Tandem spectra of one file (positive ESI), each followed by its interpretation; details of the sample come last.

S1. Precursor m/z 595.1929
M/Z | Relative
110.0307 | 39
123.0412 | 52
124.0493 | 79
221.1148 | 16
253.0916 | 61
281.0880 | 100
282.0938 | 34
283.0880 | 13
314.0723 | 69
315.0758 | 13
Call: No annotation. RT = 67 s

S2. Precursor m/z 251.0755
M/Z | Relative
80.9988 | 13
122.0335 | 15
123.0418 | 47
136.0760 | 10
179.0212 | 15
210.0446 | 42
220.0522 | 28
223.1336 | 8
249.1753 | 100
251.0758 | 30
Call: Losses from the precursor: C5H7NO3 to 122.0335. RT = 39 s

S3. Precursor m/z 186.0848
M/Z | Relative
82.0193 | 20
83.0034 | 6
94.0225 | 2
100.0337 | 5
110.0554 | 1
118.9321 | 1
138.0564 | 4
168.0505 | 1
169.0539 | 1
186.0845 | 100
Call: No confident match or formula. RT = 30 s

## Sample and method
Sample origin: Pseudo-nitzschia multistriata
Mass spectrometer: impact HD
Material: culture supernatant (exometabolome)
Extract: methanol; C18 solid phase extraction
Title: Pseudo-nitzschia multistriata
Tags: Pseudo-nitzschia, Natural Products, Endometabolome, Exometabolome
